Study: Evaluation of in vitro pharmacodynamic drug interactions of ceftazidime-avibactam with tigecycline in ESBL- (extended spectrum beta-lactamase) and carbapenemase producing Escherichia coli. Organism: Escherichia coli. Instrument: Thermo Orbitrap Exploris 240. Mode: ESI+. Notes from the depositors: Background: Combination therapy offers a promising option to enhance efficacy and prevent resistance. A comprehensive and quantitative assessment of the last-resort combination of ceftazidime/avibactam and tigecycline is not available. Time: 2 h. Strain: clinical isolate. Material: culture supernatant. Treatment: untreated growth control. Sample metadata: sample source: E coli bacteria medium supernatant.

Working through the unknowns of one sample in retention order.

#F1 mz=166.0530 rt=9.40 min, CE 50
56.049 = 45 (C3H6N+); 74.024 = 69 (C2H4NO2+); 75.026 = 12; 102.055 = 11 (C4H8NO2+ (*CCC(N)C(=O)O)); 103.054 = 14; 120.081 = 100; 149.027 = 7 (C5H9O3S+)
Annotation: Likely Methionine sulfoxide, C[S+]([O-])CCC(N)C(=O)O (C5H11NO3S, [M+H]+). Likely class: Carboxylic acids and derivatives. Confidence 0.87.
Chance of each structure for C5H11NO3S [M+H]+: 0.87 Methionine sulfoxide, C[S+]([O-])CCC(N)C(=O)O; 0.13 none of these

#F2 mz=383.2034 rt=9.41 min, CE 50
70.065 = 100 (C4H8N+); 74.964 = 4; 84.044 = 14 (C4H6NO+); 110.072 = 5 (C5H8N3+); 112.087 = 6 (C5H10N3+); 116.071 = 7 (C5H10NO2+); 158.092 = 9 (C6H12N3O2+); 168.138 = 4;
175.119 = 6 (C6H15N4O2+); 181.097 = 13 (C9H13N2O2+); 209.092 = 10 (C10H13N2O3+); 383.201 = 25 (C16H27N6O5+ precursor)
Annotation: [M+H]+ of C16H26N6O5; a weak lead is PyroGlu-Pro-Arg, NC(N)=NCCCC(NC(=O)C1CCCN1C(=O)C1CCC(=O)N1)C(=O)O or something close to it. Likely class: Polypeptides. Confidence 0.59.
Chance of each structure for C16H26N6O5 [M+H]+: 0.59 PyroGlu-Pro-Arg, NC(N)=NCCCC(NC(=O)C1CCCN1C(=O)C1CCC(=O)N1)C(=O)O; 0.41 none of these

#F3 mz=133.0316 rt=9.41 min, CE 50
44.049 = 7; 44.979 = 34 (CHS+); 53.039 = 5 (C4H5+); 57.033 = 10 (C3H5O+); 58.995 = 13 (C2H3S+); 61.011 = 93 (C2H5S+); 85.011 = 9 (C4H5S+); 85.028 = 13 (C4H5O2+);
86.096 = 8; 87.026 = 100 (C4H7S+); 87.063 = 6; 87.100 = 41; 105.001 = 7 (C3H5O2S+); 133.032 = 36 (C5H9O2S+ precursor)
Annotation: C5H9O2S+; most likely C5H8O2S as [M+H]+. No structure assigned. Confidence 0.73.
Chance of each structure for C5H8O2S [M+H]+: 0.19 3-methylsulfanyloxolan-2-one, CSC1CCOC1=O; 0.81 none of these

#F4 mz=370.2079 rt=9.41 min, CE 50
74.060 = 5 (C3H8NO+); 83.060 = 11 (C4H7N2+); 86.096 = 7 (C5H12N+); 95.060 = 10 (C5H7N2+); 110.071 = 100 (C5H8N3+); 122.071 = 12 (C6H8N3+); 138.067 = 6 (C6H8N3O+); 156.077 = 13 (C6H10N3O2+);
166.061 = 7 (C7H8N3O2+); 167.093 = 18 (C7H11N4O+); 195.088 = 12 (C8H11N4O2+); 221.104 = 5 (C10H13N4O2+); 239.113 = 15 (C10H15N4O3+); 269.161 = 9 (C12H21N4O3+)
Annotation: [M+H]+ of C16H27N5O5; a weak lead is CCC(C)C(NC(=O)C(Cc1cnc[nH]1)NC(=O)C(N)C(C)O)C(=O)O or something close to it. Likely class: Polypeptides. Confidence 0.51.

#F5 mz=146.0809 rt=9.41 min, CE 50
57.034 = 90 (C3H5O+); 81.033 = 51 (C5H5O+); 82.065 = 49 (C5H8N+); 83.049 = 34 (C5H7O+); 100.022 = 36; 146.081 = 100 (C6H12NO3+ precursor)
Annotation: C6H12NO3+; most likely C6H11NO3 as [M+H]+. No structure assigned. Confidence 0.88.
Chance of each structure for C6H11NO3 [M+H]+: 0.10 CC1(O)CC1C(N)C(=O)O (in silico); 0.90 none of these

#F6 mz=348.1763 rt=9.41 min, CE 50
72.081 = 94 (C4H10N+); 74.060 = 43 (C3H8NO+); 84.045 = 28 (C4H6NO+); 86.096 = 59 (C5H12N+); 95.061 = 15 (C5H7N2+); 101.071 = 35 (C4H9N2O+); 128.107 = 21 (C7H14NO+); 136.061 = 30 (C4H10NO4+);
173.128 = 100 (C8H17N2O2+)
Annotation: [M+H]+ of C14H25N3O7; a weak lead is Thr-Val-Glu, CC(C)C(NC(=O)C(N)C(C)O)C(=O)NC(CCC(=O)O)C(=O)O or something close to it. Confidence 0.50.
Chance of each structure for C14H25N3O7 [M+H]+: 0.38 Thr-Val-Glu, CC(C)C(NC(=O)C(N)C(C)O)C(=O)NC(CCC(=O)O)C(=O)O; 0.03 Val-Thr-Glu, CC(C)C(N)C(=O)NC(C(=O)NC(CCC(=O)O)C(=O)O)C(C)O; 0.59 none of these

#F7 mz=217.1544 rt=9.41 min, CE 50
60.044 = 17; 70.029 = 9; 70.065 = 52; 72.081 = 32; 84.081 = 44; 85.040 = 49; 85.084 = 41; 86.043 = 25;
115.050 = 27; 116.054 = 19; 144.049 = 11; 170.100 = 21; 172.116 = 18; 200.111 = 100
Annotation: Ion formula C10H21N2O3+; adduct and structure open. A better scan would help confirm this. The spectrum may be mixed.

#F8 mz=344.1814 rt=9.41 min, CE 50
70.065 = 100 (C4H8N+); 72.081 = 96 (C4H10N+); 80.101 = 11; 84.044 = 21 (C4H6NO+); 84.081 = 20 (C5H10N+); 86.096 = 53 (C5H12N+); 116.071 = 35 (C5H10NO2+); 196.967 = 12;
236.222 = 11
Annotation: [M+H]+ of C15H25N3O6; a weak lead is Glu-Val-Pro, CC(C)C(NC(=O)C(N)CCC(=O)O)C(=O)N1CCCC1C(=O)O or something close to it. Likely class: Carboxylic acids and derivatives. Confidence 0.54.
Chance of each structure for C15H25N3O6 [M+H]+: 0.54 Glu-Val-Pro, CC(C)C(NC(=O)C(N)CCC(=O)O)C(=O)N1CCCC1C(=O)O; 0.04 Val-Glu-Pro, CC(C)C(N)C(=O)NC(CCC(=O)O)C(=O)N1CCCC1C(=O)O; 0.04 Pro-Glu-Val, CC(C)C(NC(=O)C(CCC(=O)O)NC(=O)C1CCCN1)C(=O)O; 0.38 none of these

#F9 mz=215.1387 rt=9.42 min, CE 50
70.065 = 100 (C4H8N+); 72.081 = 4
Annotation: [M+H]+ of C10H18N2O3; probably H-Pro-Val-OH, CC(C)C(NC(=O)C1CCCN1)C(=O)O or a near isomer. Likely class: Carboxylic acids and derivatives. Confidence 0.77.
Chance of each structure for C10H18N2O3 [M+H]+: 0.77 H-Pro-Val-OH, CC(C)C(NC(=O)C1CCCN1)C(=O)O; 0.23 none of these

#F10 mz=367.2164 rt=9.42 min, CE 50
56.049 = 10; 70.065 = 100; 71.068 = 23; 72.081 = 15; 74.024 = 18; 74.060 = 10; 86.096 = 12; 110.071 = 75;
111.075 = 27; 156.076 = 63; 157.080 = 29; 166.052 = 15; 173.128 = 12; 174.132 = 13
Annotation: [M+H]+ of C17H27N5O4; a weak lead is CCC(C)C(NC(=O)C1CCCN1)C(=O)NC(Cc1cnc[nH]1)C(=O)O or something close to it. What was isolated is the M+1 isotope of that ion. Confidence 0.50.

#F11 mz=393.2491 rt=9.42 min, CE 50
55.054 = 6 (C4H7+); 72.081 = 62 (C4H10N+); 84.081 = 56 (C5H10N+); 120.081 = 100 (C8H10N+); 129.102 = 23 (C6H13N2O+); 130.086 = 29 (C6H12NO2+); 147.113 = 23 (C6H15N2O2+); 219.149 = 13 (C13H19N2O+);
294.180 = 14 (C15H24N3O3+)
Annotation: [M+H]+ of C20H32N4O4; a weak lead is valylphenylalanyllysine, CC(C)C(N)C(=O)NC(Cc1ccccc1)C(=O)NC(CCCCN)C(=O)O or something close to it. Confidence 0.69.
Chance of each structure for C20H32N4O4 [M+H]+: 0.69 valylphenylalanyllysine, CC(C)C(N)C(=O)NC(Cc1ccccc1)C(=O)NC(CCCCN)C(=O)O; 0.31 none of these

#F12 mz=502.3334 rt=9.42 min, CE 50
70.065 = 100 (C4H8N+); 74.060 = 21 (C3H8NO+); 86.096 = 88 (C5H12N+); 389.249 = 53 (C16H33N6O5+); 418.954 = 17; 502.335 = 26 (C22H44N7O6+ precursor)
Annotation: C22H44N7O6+; most likely C22H43N7O6 as [M+H]+. No structure assigned. A better scan would help confirm this. Confidence 0.90.

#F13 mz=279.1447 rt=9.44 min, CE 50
56.049 = 6 (C3H6N+); 70.065 = 19 (C4H8N+); 84.044 = 13 (C4H6NO+); 95.060 = 23 (C5H7N2+); 96.044 = 5 (C5H6NO+); 96.081 = 100 (C6H10N+); 110.071 = 8 (C5H8N3+); 120.081 = 4 (C8H10N+);
124.076 = 57 (C7H10NO+); 138.102 = 20 (C7H12N3+); 142.086 = 5 (C7H12NO2+); 150.058 = 5; 182.093 = 4 (C8H12N3O2+); 279.146 = 5 (C13H19N4O3+ precursor)
Annotation: Best ion formula, uncertain: C13H19N4O3+. Confidence 0.63.
Chance of each structure for C13H20N4O4 [M+H-H2O]+: 0.22 O=C(O)C(Cc1cnc[nH]1)NCCN1CCCC1C(=O)O; 0.78 none of these

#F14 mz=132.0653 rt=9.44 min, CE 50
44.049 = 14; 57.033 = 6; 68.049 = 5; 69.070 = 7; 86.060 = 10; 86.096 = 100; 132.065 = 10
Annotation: Ion formula C5H10NO3+; adduct and structure open. Some main peaks are unassigned, so the spectrum may be mixed. The spectrum may be mixed.

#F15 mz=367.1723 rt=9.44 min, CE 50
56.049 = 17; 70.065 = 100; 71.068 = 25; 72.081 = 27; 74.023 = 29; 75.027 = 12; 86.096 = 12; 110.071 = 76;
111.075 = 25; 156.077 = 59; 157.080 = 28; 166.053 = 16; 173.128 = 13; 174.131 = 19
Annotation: C14H28N3O6S+; most likely C14H27N3O6S as [M+H]+. No structure assigned. Likely class: Polypeptides. What was isolated is the M+1 isotope of that ion. Confidence 0.92. The spectrum may be mixed.

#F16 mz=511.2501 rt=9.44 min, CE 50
70.065 = 100 (C4H8N+); 86.060 = 8 (C4H8NO+); 127.087 = 34 (C6H11N2O+); 155.081 = 14 (C7H11N2O2+); 187.109 = 12; 268.129 = 4 (C12H18N3O4+); 357.172 = 3
Annotation: [M+H]+ of C22H34N6O8; a weak lead is CC(NC(=O)C1CCCN1C(=O)CNC(=O)C1CC(O)CN1C(=O)C1CCCN1C(=O)CN)C(=O)O or something close to it. Likely class: Polypeptides. Confidence 0.54.
Chance of each structure for C22H34N6O8 [M+H]+: 0.54 CC(NC(=O)C1CCCN1C(=O)CNC(=O)C1CC(O)CN1C(=O)C1CCCN1C(=O)CN)C(=O)O; 0.46 none of these

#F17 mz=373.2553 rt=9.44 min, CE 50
60.056 = 11; 70.065 = 100 (C4H8N+); 71.049 = 9 (C4H7O+); 72.081 = 24 (C4H10N+); 84.081 = 4 (C5H10N+); 112.087 = 18 (C5H10N3+); 115.086 = 6 (C5H11N2O+); 157.108 = 6 (C6H13N4O+);
169.134 = 6 (C9H17N2O+); 211.156 = 14; 257.161 = 5 (C11H21N4O3+); 274.188 = 13 (C11H24N5O3+); 356.231 = 6; 373.254 = 18 (C16H33N6O4+ precursor)
Annotation: [M+H]+ of C16H32N6O4; a weak lead is Arg-Val-Val, CC(C)C(NC(=O)C(NC(=O)C(N)CCCN=C(N)N)C(C)C)C(=O)O or something close to it. Confidence 0.50.
Chance of each structure for C16H32N6O4 [M+H]+: 0.50 Arg-Val-Val, CC(C)C(NC(=O)C(NC(=O)C(N)CCCN=C(N)N)C(C)C)C(=O)O; 0.50 none of these

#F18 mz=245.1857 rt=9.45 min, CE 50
69.070 = 7 (C5H9+); 70.065 = 57 (C4H8N+); 71.069 = 7; 72.081 = 3; 86.096 = 100 (C5H12N+); 140.106 = 3
Annotation: C12H25N2O3+; most likely C12H24N2O3 as [M+H]+. No structure assigned. Likely class: Carboxylic acids and derivatives. A better scan would help confirm this. Confidence 0.89.

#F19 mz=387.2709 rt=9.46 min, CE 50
60.056 = 18; 70.065 = 65 (C4H8N+); 72.081 = 64 (C4H10N+); 86.096 = 100 (C5H12N+); 112.087 = 8 (C5H10N3+); 115.086 = 9 (C5H11N2O+); 116.070 = 14 (C5H10NO2+); 158.092 = 15 (C6H12N3O2+);
175.119 = 52 (C6H15N4O2+); 185.165 = 21 (C10H21N2O+); 257.160 = 10 (C11H21N4O3+); 271.176 = 7 (C12H23N4O3+); 288.203 = 26 (C12H26N5O3+); 387.271 = 39 (C17H35N6O4+ precursor)
Annotation: [M+H]+ of C17H34N6O4; a weak lead is VIR, CCC(C)C(NC(=O)C(N)C(C)C)C(=O)NC(CCCN=C(N)N)C(=O)O or something close to it. Confidence 0.52.
Chance of each structure for C17H34N6O4 [M+H]+: 0.18 VIR, CCC(C)C(NC(=O)C(N)C(C)C)C(=O)NC(CCCN=C(N)N)C(=O)O; 0.10 valylleucylarginine, CC(C)CC(NC(=O)C(N)C(C)C)C(=O)NC(CCCN=C(N)N)C(=O)O; 0.72 none of these

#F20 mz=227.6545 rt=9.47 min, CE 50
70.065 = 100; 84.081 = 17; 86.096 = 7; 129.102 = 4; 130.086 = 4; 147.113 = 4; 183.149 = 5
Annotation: No confident formula. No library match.

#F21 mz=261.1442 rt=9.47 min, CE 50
56.049 = 48 (C3H6N+); 61.011 = 22; 69.070 = 8 (C5H9+); 84.044 = 100 (C4H6NO+); 84.081 = 4 (C5H10N+); 86.096 = 54 (C5H12N+); 102.055 = 6 (C4H8NO2+); 104.053 = 28;
122.061 = 4 (C7H8NO+); 130.050 = 12 (C5H8NO3+); 133.032 = 21; 150.058 = 23; 167.081 = 28 (C8H11N2O2+); 213.088 = 12 (C9H13N2O4+)
Annotation: [M+H]+ of C11H20N2O5; a weak lead is gamma-Glutamylleucine, CC(C)CC(NC(=O)CCC(N)C(=O)O)C(=O)O or something close to it. Likely class: Carboxylic acids and derivatives. A better scan would help confirm this. Confidence 0.56. The spectrum may be mixed.

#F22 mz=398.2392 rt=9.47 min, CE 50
56.049 = 9 (C3H6N+); 70.065 = 100 (C4H8N+); 84.081 = 17 (C5H10N+); 86.097 = 8 (C5H12N+); 110.071 = 60 (C5H8N3+); 110.096 = 9 (C7H12N+); 127.087 = 19 (C6H11N2O+); 129.102 = 6 (C6H13N2O+);
155.081 = 8 (C7H11N2O2+); 178.134 = 7 (C10H16N3+); 223.156 = 10 (C11H19N4O+); 244.167 = 10; 327.203 = 11 (C15H27N4O4+); 398.238 = 17 (C18H32N5O5+ precursor)
Annotation: C18H32N5O5+; most likely C18H31N5O5 as [M+H]+. No structure assigned. Likely class: Polypeptides. Confidence 0.88.
Chance of each structure for C18H31N5O5 [M+H]+: 0.13 NCCCCC(NC(=O)C1CCCN1C(=O)C1CCCN1C(=O)CN)C(=O)O (in silico); 0.04 NCCCCC(NC(=O)C1CCCN1C(=O)CNC(=O)C1CCCN1)C(=O)O (in silico); 0.83 none of these

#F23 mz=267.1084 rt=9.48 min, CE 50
83.060 = 6 (C4H7N2+); 84.044 = 34 (C4H6NO+); 93.045 = 4; 95.060 = 8 (C5H7N2+); 110.071 = 100 (C5H8N3+); 156.077 = 26 (C6H10N3O2+); 166.061 = 4 (C7H8N3O2+); 176.082 = 25 (C9H10N3O+);
204.076 = 4; 221.103 = 24 (C10H13N4O2+); 249.098 = 11 (C11H13N4O3+)
Annotation: [M+H]+ of C11H14N4O4; a weak lead is O=C1CCC(C(=O)NC(Cc2cnc[nH]2)C(=O)O)N1 or something close to it. Likely class: Carboxylic acids and derivatives. Confidence 0.52.
Chance of each structure for C11H14N4O4 [M+H]+: 0.37 O=C1CCC(C(=O)NC(Cc2cnc[nH]2)C(=O)O)N1; 0.63 none of these

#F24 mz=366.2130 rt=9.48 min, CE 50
56.049 = 25 (C3H6N+); 70.065 = 100 (C4H8N+); 72.081 = 47 (C4H10N+); 74.024 = 48 (C2H4NO2+); 74.060 = 25 (C3H8NO+); 75.026 = 17; 84.044 = 13 (C4H6NO+); 101.071 = 13 (C4H9N2O+);
110.071 = 79 (C5H8N3+); 149.027 = 13; 156.077 = 77 (C6H10N3O2+); 166.053 = 48 (C11H6N2+•); 173.128 = 57 (C8H17N2O2+); 183.149 = 12 (C10H19N2O+)
Annotation: [M+H]+ of C17H27N5O4; a weak lead is CCC(C)C(NC(=O)C1CCCN1)C(=O)NC(Cc1cnc[nH]1)C(=O)O or something close to it. Confidence 0.51. The spectrum may be mixed.
Chance of each structure for C17H27N5O4 [M+H]+: 0.18 CCC(C)C(NC(=O)C1CCCN1)C(=O)NC(Cc1cnc[nH]1)C(=O)O; 0.08 CC(C)CC(NC(=O)C1CCCN1)C(=O)NC(Cc1cnc[nH]1)C(=O)O; 0.74 none of these

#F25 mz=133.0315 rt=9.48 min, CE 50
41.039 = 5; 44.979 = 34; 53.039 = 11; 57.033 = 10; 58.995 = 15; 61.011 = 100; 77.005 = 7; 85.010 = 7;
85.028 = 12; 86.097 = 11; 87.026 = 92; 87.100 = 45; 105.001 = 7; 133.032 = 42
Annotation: Precursor loses CH2O2 to 87.026, CH4S to 85.028. Fragments with one fitting formula: 85.028 C4H5O2+, 57.033 C3H5O+, 53.039 C4H5+, 41.039 C3H5+. No confident formula. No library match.

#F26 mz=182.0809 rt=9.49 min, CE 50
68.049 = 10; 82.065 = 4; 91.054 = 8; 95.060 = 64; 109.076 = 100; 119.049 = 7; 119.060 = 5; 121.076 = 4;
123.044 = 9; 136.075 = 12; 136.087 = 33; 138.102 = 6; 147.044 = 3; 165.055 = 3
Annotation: Ion formula C9H12NO3+; adduct and structure open. Some main peaks are unassigned, so the spectrum may be mixed. The spectrum may be mixed.

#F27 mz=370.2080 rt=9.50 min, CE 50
74.060 = 7 (C3H8NO+); 83.060 = 5 (C4H7N2+); 86.097 = 5 (C5H12N+); 95.060 = 8 (C5H7N2+); 110.071 = 100 (C5H8N3+); 122.071 = 17 (C6H8N3+); 156.077 = 11 (C6H10N3O2+); 166.061 = 7 (C7H8N3O2+);
167.093 = 18 (C7H11N4O+); 195.087 = 15 (C8H11N4O2+); 221.103 = 6 (C10H13N4O2+); 222.088 = 7 (C10H12N3O3+); 239.114 = 18 (C10H15N4O3+); 269.162 = 8
Annotation: [M+H]+ of C16H27N5O5; a weak lead is CCC(C)C(NC(=O)C(Cc1cnc[nH]1)NC(=O)C(N)C(C)O)C(=O)O or something close to it. Likely class: Polypeptides. Confidence 0.51.

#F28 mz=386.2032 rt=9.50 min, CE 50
70.065 = 100 (C4H8N+); 71.068 = 15; 86.096 = 7 (C5H12N+); 112.087 = 3; 115.087 = 5 (C5H11N2O+); 127.087 = 15 (C6H11N2O+); 143.082 = 4 (C6H11N2O2+); 155.082 = 6 (C7H11N2O2+);
175.119 = 13 (C6H15N4O2+); 176.122 = 4; 183.150 = 5 (C10H19N2O+); 184.152 = 4; 187.108 = 18 (C8H15N2O3+); 244.129 = 6 (C10H18N3O4+)
Annotation: C16H28N5O6+; most likely C16H27N5O6 as [M+H]+. No structure assigned. Confidence 0.84.
Chance of each structure for C16H27N5O6 [M+H]+: 0.17 CC(N)C(=O)NC(C)C(=O)NCC(=O)N1CCCC1C(=O)NC(C)C(=O)O (in silico); 0.83 none of these

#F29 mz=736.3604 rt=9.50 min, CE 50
86.060 = 22 (C4H8NO+); 127.087 = 100 (C6H11N2O+); 143.081 = 16 (C6H11N2O2+); 155.081 = 36 (C7H11N2O2+); 171.076 = 28 (C7H11N2O3+); 187.108 = 26 (C8H15N2O3+); 244.129 = 22 (C10H18N3O4+); 268.129 = 16;
339.165 = 12; 341.182 = 13 (C15H25N4O5+); 412.219 = 14; 493.242 = 18; 582.289 = 21; 679.340 = 16 (C30H47N8O10+)
Annotation: C32H50N9O11+; most likely C32H49N9O11 as [M+H]+. No structure assigned. Confidence 0.78.
Chance of each structure for C32H49N9O11 [M+H]+: 0.16 CC(NC(=O)C1CCCN1C(=O)CNC(=O)C(C)NC(=O)C1CCCN1C(=O)CNC(=O)C1CC(O)CN1C(=O)C1CCCN1C(=O)CN)C(=O)O (in silico); 0.84 none of these
